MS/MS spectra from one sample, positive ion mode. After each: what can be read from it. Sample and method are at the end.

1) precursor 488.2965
102.0914|21 (C5H12NO+) / 119.1179|21 (C5H15N2O+) / 168.1020|12 (C9H14NO2+) / 194.0812|32 (C10H12NO3+) / 203.1392|43 (C9H19N2O3+) / 211.1078|30 (C10H15N2O3+) / 215.1756|14 (C11H23N2O2+) / 229.1184|48 (C10H17N2O4+) / 231.2069|100 (C12H27N2O2+) / 232.2104|9 / 257.1133|18 (C11H17N2O5+) / 275.1240|89 (C11H19N2O6+) / 312.1920|11 (C15H26N3O4+ (loss of C8H16O4)) / 315.2281|54 (C16H31N2O4+ (loss of C7H11NO4)) / 322.1767|16 (C18H26O5+•) / 340.1873|40 (C16H26N3O5+ (loss of C7H16O3)) / 341.2075|53 (C17H29N2O5+ (loss of C6H13NO3)) / 342.2096|8 / 358.1974|16 (C16H28N3O6+ (loss of C7H14O2)) / 359.2178|33 (C17H31N2O6+ (loss of C6H11NO2)) / 387.2127|31 (C18H31N2O7+ (loss of C5H11NO)) / 452.2751|9 (C23H38N3O6+ (loss of 2 H2O))
Result: Ion formula probably C23H42N3O8+. (p = 0.56). Retention time: 4.3 min.

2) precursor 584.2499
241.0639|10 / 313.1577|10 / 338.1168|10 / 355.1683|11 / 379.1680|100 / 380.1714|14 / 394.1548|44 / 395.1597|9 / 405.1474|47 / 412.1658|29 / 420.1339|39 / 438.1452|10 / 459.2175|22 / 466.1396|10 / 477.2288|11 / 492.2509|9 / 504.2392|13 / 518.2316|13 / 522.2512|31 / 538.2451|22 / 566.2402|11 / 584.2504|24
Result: Losses from the precursor: H2O to 566.2402, CH2O2 to 538.2451. Retention time: 4.4 min.

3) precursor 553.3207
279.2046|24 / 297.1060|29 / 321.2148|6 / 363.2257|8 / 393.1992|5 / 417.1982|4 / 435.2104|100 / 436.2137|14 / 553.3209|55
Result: Ion formula probably C27H45N4O8+. A better scan would help confirm this. Retention time: 4.4 min.

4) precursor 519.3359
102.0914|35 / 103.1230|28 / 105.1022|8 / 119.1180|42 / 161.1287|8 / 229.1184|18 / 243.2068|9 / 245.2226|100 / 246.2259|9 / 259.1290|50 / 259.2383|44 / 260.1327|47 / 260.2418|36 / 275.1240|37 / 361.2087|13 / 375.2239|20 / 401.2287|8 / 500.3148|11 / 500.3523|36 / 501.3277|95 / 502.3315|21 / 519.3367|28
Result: Fragments with one fitting formula: 161.1287 C7H17N2O2+, 119.1180 C5H15N2O+, 105.1022 C4H13N2O+, 103.1230 C5H15N2+, 102.0914 C5H12NO+. Retention time: 4.4 min.

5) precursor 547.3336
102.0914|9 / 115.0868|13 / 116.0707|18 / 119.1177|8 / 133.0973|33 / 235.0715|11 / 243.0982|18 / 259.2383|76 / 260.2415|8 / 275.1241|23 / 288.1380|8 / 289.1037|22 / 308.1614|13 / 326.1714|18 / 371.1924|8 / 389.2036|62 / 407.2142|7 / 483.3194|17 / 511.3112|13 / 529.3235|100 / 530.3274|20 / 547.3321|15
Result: Candidate ion formulas, none certain: C25H47N4O9+, score 0.58. If right, neutral C25H46N4O9, [M+H]+. Under C25H47N4O9+: fragments: 529.3235 C25H45N4O8+, 511.3112 C25H43N4O7+, 483.3194 C24H43N4O6+, 407.2142 C16H31N4O8+, 389.2036 C16H29N4O7+, 371.1924 C16H27N4O6+, 326.1714 C15H24N3O5+, 289.1037 C11H17N2O7+, 288.1380 C20H18NO+, 275.1241 C11H19N2O6+, 259.2383 C14H31N2O2+, 243.0982 C10H15N2O5+, 235.0715 C11H11N2O4+, 133.0973 C5H13N2O2+, 119.1177 C5H15N2O+, 116.0707 C5H10NO2+, 115.0868 C5H11N2O+, 102.0914 C5H12NO+. Losses from the precursor: H2O to 529.3235, 2 H2O to 511.3112. Retention time: 4.5 min.

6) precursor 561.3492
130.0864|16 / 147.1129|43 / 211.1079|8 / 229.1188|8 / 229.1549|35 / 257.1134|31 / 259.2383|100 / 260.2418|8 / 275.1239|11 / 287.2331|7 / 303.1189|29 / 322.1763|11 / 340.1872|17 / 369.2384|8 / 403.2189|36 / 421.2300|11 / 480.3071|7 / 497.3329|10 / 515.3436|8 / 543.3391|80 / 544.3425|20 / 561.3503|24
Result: Candidate ion formulas, none certain: C26H49N4O9+, score 0.73. If right, neutral C26H48N4O9, [M+H]+. Under C26H49N4O9+: assigned ions: 543.3391 C26H47N4O8+, 515.3436 C25H47N4O7+, 497.3329 C25H45N4O6+, 480.3071 C25H42N3O6+, 421.2300 C17H33N4O8+, 403.2189 C17H31N4O7+, 369.2384 C19H33N2O5+, 340.1872 C16H26N3O5+, 303.1189 C12H19N2O7+, 287.2331 C15H31N2O3+, 275.1239 C11H19N2O6+, 259.2383 C14H31N2O2+, 257.1134 C11H17N2O5+, 229.1549 C11H21N2O3+, 229.1188 C10H17N2O4+, 211.1079 C10H15N2O3+, 147.1129 C6H15N2O2+, 130.0864 C6H12NO2+. Losses from the precursor: H2O to 543.3391. Retention time: 4.5 min.

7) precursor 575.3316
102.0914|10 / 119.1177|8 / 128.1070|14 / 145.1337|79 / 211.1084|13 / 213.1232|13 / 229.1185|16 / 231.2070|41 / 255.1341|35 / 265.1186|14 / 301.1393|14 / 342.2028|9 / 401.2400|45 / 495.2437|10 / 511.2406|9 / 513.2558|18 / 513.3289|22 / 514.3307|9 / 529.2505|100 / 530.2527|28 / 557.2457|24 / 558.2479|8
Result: Fragments with one fitting formula: 145.1337 C7H17N2O+, 128.1070 C7H14NO+, 119.1177 C5H15N2O+, 102.0914 C5H12NO+. Retention time: 4.5 min.

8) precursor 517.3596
102.0914|13 (C5H12NO+) / 103.1231|32 (C5H15N2+) / 119.1181|13 (C5H15N2O+) / 145.1337|9 (C7H17N2O+) / 187.1442|7 (C9H19N2O2+) / 213.1236|6 (C10H17N2O3+) / 229.1185|10 (C10H17N2O4+) / 231.1346|5 (C10H19N2O4+) / 243.2070|45 (C13H27N2O2+) / 243.2433|5 (C14H31N2O+) / 257.2227|10 (C14H29N2O2+) / 259.1292|100 (C11H19N2O5+) / 259.2383|62 (C14H31N2O2+) / 260.1328|11 / 260.2420|7 / 275.1238|8 (C11H19N2O6+) / 359.2286|5 (C16H31N4O5+ (loss of C9H18O2)) / 499.3126|35 / 499.3494|38 (C25H47N4O6+ (loss of H2O)) / 500.3158|8 / 500.3527|7 / 517.3597|32 (C25H49N4O7+ (precursor))
Result: Ion formula probably C25H49N4O7+. (p = 0.56). Retention time: 4.5 min.

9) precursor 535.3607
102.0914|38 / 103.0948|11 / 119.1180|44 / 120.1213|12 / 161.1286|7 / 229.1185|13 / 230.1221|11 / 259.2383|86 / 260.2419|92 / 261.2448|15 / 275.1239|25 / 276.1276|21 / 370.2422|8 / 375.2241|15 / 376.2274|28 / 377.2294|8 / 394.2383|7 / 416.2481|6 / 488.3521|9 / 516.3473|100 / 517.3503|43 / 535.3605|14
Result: Fragments with one fitting formula: 161.1286 C7H17N2O2+, 119.1180 C5H15N2O+, 102.0914 C5H12NO+. Retention time: 4.6 min.

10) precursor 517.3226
102.0915|23 (C5H12NO+) / 103.1231|31 (C5H15N2+) / 119.1180|30 (C5H15N2O+) / 145.1336|8 (C7H17N2O+) / 187.1445|8 (C9H19N2O2+) / 211.1076|8 (C10H15N2O3+) / 229.1184|13 (C10H17N2O4+) / 243.2070|92 (C13H27N2O2+) / 243.2430|9 (C14H31N2O+) / 244.2112|12 / 257.2228|18 (C14H29N2O2+) / 259.1292|100 (C11H19N2O5+) / 259.2383|61 (C14H31N2O2+) / 260.1324|10 / 260.2414|8 / 275.1242|17 (C11H19N2O6+) / 353.2074|9 (C18H29N2O5+ (loss of C6H16N2O3)) / 399.2130|9 (C19H31N2O7+ (loss of C5H14N2O)) / 499.3123|67 (C24H43N4O7+ (loss of H2O)) / 499.3491|46 / 500.3159|12 / 517.3226|19 (C24H45N4O8+ (precursor))
Result: Ion formula probably C24H45N4O8+. A better scan would help confirm this. (p = 0.76). Retention time: 4.6 min.

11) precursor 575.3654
102.0913|19 (C5H12NO+) / 119.1180|18 (C5H15N2O+) / 189.1599|86 (C9H21N2O2+) / 211.1079|18 (C10H15N2O3+) / 229.1189|30 (C10H17N2O4+) / 231.2070|100 (C12H27N2O2+) / 275.1243|12 (C11H19N2O6+) / 299.1605|22 (C14H23N2O5+) / 340.1866|9 (C16H26N3O5+) / 341.2075|21 (C17H29N2O5+) / 417.2713|16 (C19H37N4O6+ (loss of C8H14O3)) / 427.2556|11 (C20H35N4O6+ (loss of C7H16O3)) / 445.2663|88 (C20H37N4O7+ (loss of C7H14O2)) / 446.2694|16 / 463.2758|12 (C20H39N4O8+ (loss of C7H12O)) / 487.3133|60 (C23H43N4O7+ (loss of C4H8O2)) / 529.2501|52 / 529.3597|10 (C26H49N4O7+ (loss of CH2O2)) / 530.2513|15 / 557.2456|13 / 557.3549|61 (C27H49N4O8+ (loss of H2O)) / 558.3575|10
Result: Ion formula probably C27H51N4O9+. (p = 0.54). Retention time: 4.8 min.

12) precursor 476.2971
102.0914|14 (C5H12NO+) / 119.1181|23 (C5H15N2O+) / 123.0804|5 (C8H11O+) / 154.0499|13 (C7H8NO3+) / 182.0448|9 (C8H8NO4+) / 203.1390|8 (C9H19N2O3+) / 211.1080|16 (C10H15N2O3+) / 229.1184|26 (C10H17N2O4+) / 259.2383|52 (C14H31N2O2+) / 275.1241|29 (C11H19N2O6+) / 282.1452|17 / 290.1712|12 (C12H24N3O5+ (loss of C10H18O3)) / 300.1556|17 (C13H22N3O5+ (loss of C9H20O3)) / 318.1663|100 (C13H24N3O6+ (loss of C9H18O2)) / 319.1703|10 / 336.1765|11 (C13H26N3O7+ (loss of C9H16O)) / 343.2599|5 (C18H35N2O4+ (loss of C4H7NO4)) / 369.2391|15 (C19H33N2O5+ (loss of C3H9NO3)) / 422.2662|8 (C22H36N3O5+ (loss of 3 H2O)) / 440.2764|7 (C22H38N3O6+ (loss of 2 H2O)) / 458.2867|33 (C22H40N3O7+ (loss of H2O)) / 459.2905|8
Result: Ion formula probably C22H42N3O8+. This ion alone may not settle the call. (p = 0.52). Retention time: 4.9 min.

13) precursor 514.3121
102.0914|12 (C5H12NO+) / 111.1168|14 (C8H15+) / 119.1180|18 (C5H15N2O+) / 168.1018|12 (C9H14NO2+) / 194.0812|38 (C10H12NO3+) / 211.1079|18 (C10H15N2O3+) / 212.0914|11 (C10H14NO4+) / 221.0924|13 (C11H13N2O3+) / 229.1185|29 (C10H17N2O4+) / 239.1025|8 (C11H15N2O4+) / 241.2272|8 (C14H29N2O+) / 257.1133|28 (C11H17N2O5+) / 257.2225|100 (C14H29N2O2+) / 258.2259|9 / 312.1917|9 (C15H26N3O4+) / 322.1756|11 (C16H24N3O4+ (loss of C9H20O4)) / 341.2437|42 (C18H33N2O4+ (loss of C7H11NO4)) / 367.2231|44 (C19H31N2O5+ (loss of C6H13NO3)) / 368.2260|8 / 385.2335|15 (C19H33N2O6+ (loss of C6H11NO2)) / 413.2285|33 (C20H33N2O7+ (loss of C5H11NO)) / 478.2910|9 (C25H40N3O6+ (loss of 2 H2O))
Result: Ion formula probably C25H44N3O8+. (p = 0.56). Retention time: 5.1 min.

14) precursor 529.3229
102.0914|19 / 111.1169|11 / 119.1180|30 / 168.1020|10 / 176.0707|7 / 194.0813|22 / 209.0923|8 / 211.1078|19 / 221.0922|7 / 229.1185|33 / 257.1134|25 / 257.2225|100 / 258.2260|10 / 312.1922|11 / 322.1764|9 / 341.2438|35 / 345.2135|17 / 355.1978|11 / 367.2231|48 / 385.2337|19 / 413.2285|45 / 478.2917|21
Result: Candidate ion formulas, none certain: C25H45N4O8+, score 0.34. Fragments with one fitting formula: 119.1180 C5H15N2O+, 111.1169 C8H15+, 102.0914 C5H12NO+. Retention time: 5.1 min.

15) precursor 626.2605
324.0769|13 / 326.0925|10 (C20H12N3O2+) / 366.1237|16 (C23H16N3O2+) / 367.1262|4 / 368.1409|7 / 438.1077|5 (C25H16N3O5+ (loss of C9H20N2O2)) / 469.2426|6 / 470.2552|100 (C28H32N5O2+ (loss of C6H4O5)) / 471.2575|15 / 496.2332|5 / 512.2655|29 (C30H34N5O3+ (loss of C4H2O4)) / 513.2676|4 / 554.2759|22 (C32H36N5O4+ (loss of C2O3)) / 555.2795|7 / 564.2607|19 (C33H34N5O4+ (loss of CH2O3)) / 580.2562|36 (C33H34N5O5+ (loss of CH2O2)) / 581.2577|8 / 590.2403|17 (C34H32N5O5+ (loss of 2 H2O)) / 607.2370|4 / 608.2508|56 (C34H34N5O6+ (loss of H2O)) / 609.2534|12 / 626.2613|38 (C34H36N5O7+ (precursor))
Result: Ion formula probably C34H36N5O7+. (p = 0.56). Retention time: 5.2 min.

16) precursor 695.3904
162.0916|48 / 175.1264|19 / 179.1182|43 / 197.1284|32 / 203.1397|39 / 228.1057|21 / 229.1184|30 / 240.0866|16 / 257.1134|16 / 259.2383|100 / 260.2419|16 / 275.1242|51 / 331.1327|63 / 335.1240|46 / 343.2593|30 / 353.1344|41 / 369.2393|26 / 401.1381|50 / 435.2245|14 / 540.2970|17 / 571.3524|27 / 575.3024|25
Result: No annotation. Retention time: 5.2 min.

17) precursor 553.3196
123.0799|2 / 223.1052|3 / 281.2203|29 (C14H30N2NaO2+) / 282.2228|3 / 295.0903|23 (C11H16N2NaO6+) / 323.2309|4 (C16H32N2NaO3+) / 365.2415|13 (C18H34N2NaO4+ (loss of C7H12N2O4)) / 391.2205|3 / 395.2161|6 (C18H32N2NaO6+ (loss of C7H14N2O2)) / 419.2148|5 / 435.2115|5 (C20H32N2NaO7+ (loss of C5H14N2O)) / 437.2263|100 (C20H34N2NaO7+ (loss of C5H12N2O)) / 438.2294|16 / 553.3215|35 (C25H46N4NaO8+ (precursor))
Result: C25H46N4NaO8+; most likely C25H46N4O8 as [M+Na]+. No structure assigned. This ion alone may not settle the call. (p = 0.78). Retention time: 5.2 min.

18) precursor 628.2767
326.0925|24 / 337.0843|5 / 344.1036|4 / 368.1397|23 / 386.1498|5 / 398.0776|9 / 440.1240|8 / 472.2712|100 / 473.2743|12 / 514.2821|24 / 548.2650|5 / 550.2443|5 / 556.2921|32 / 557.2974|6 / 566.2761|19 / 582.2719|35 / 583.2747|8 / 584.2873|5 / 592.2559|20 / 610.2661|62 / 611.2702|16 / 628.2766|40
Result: Candidate ion formulas, none certain: C33H41F2N3O5P+, score 0.39. Losses from the precursor: H2O to 610.2661, 2 H2O to 592.2559, CH2O2 to 582.2719. Retention time: 5.3 min.

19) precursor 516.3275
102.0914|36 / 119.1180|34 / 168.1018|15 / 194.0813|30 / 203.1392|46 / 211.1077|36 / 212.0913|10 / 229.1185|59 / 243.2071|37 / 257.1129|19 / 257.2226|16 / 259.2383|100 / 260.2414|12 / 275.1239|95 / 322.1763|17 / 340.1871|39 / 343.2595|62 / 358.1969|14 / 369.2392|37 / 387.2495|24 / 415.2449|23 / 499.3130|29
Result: Candidate ion formulas, none certain: C25H46N3O8+, score 0.33. Fragments with one fitting formula: 119.1180 C5H15N2O+, 102.0914 C5H12NO+. Retention time: 5.3 min.

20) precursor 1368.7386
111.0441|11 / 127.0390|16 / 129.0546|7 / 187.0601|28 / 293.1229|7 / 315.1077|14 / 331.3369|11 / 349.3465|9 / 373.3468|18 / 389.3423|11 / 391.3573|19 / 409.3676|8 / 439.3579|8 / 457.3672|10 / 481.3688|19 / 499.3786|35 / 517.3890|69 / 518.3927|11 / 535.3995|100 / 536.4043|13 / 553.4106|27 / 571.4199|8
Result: Fragments with one fitting formula: 129.0546 C6H9O3+, 127.0390 C6H7O3+, 111.0441 C6H7O2+. Retention time: 5.4 min.

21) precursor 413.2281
111.1169|49 (C8H15+) / 121.1014|20 (C9H13+) / 139.1119|14 (C9H15O+) / 148.0757|8 (C9H10NO+) / 152.0706|12 (C8H10NO2+) / 166.0865|15 (C9H12NO2+) / 176.0707|51 (C10H10NO2+) / 177.1024|17 (C10H13N2O+) / 192.0657|12 (C10H10NO3+) / 194.0813|73 (C10H12NO3+) / 195.0844|8 / 195.1131|13 (C10H15N2O2+) / 203.0816|19 (C11H11N2O2+) / 210.0760|15 (C10H12NO4+) / 221.0923|36 (C11H13N2O3+ (loss of C9H20O4)) / 228.0867|14 (C10H14NO5+ (loss of C10H19NO2)) / 239.1028|25 (C11H15N2O4+ (loss of C9H18O3)) / 254.2118|9 (C15H28NO2+ (loss of C5H5NO5)) / 257.1134|100 (C11H17N2O5+ (loss of C9H16O2)) / 258.1170|10 / 275.1239|31 (C11H19N2O6+ (loss of C9H14O)) / 413.2296|30 (C20H33N2O7+ (precursor))
Result: C20H33N2O7+; most likely C20H32N2O7 as [M+H]+. No structure assigned. (p = 0.84). Retention time: 5.5 min.

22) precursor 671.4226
102.0914|16 (C5H12NO+) / 113.0597|8 (C6H9O2+) / 119.1180|20 (C5H15N2O+) / 211.1082|18 (C10H15N2O3+) / 229.1185|13 (C10H17N2O4+) / 241.1916|13 (C13H25N2O2+) / 257.1130|8 (C11H17N2O5+) / 257.2226|100 (C14H29N2O2+) / 258.2258|9 / 259.2018|74 (C13H27N2O3+) / 322.1762|17 (C16H24N3O4+) / 340.1865|11 (C16H26N3O5+) / 367.2234|26 (C19H31N2O5+) / 369.2019|18 (C18H29N2O6+) / 485.3338|11 / 487.3133|13 (C23H43N4O7+ (loss of C10H16O3)) / 497.2972|10 (C24H41N4O7+ (loss of C9H18O3)) / 513.3287|74 (C25H45N4O7+ (loss of C8H14O3)) / 514.3311|14 / 625.4174|8 (C32H57N4O8+ (loss of CH2O2)) / 653.4122|43 (C33H57N4O9+ (loss of H2O)) / 654.4148|11
Result: Ion formula probably C33H59N4O10+. (p = 0.53). Retention time: 5.5 min.

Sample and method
Species: Bacillus sp. OV752
Acquired on: Q Exactive
Preparation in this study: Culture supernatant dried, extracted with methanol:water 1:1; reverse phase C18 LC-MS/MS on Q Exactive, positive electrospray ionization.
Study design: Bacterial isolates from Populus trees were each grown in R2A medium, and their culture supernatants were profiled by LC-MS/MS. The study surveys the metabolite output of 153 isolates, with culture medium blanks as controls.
Extract: methanol-water (1:1)
Material: culture supernatant
Medium: R2A
Method: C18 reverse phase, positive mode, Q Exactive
Strain: Bacillus sp. OV752
Study: Populus trees 153 microbial isolates
Repository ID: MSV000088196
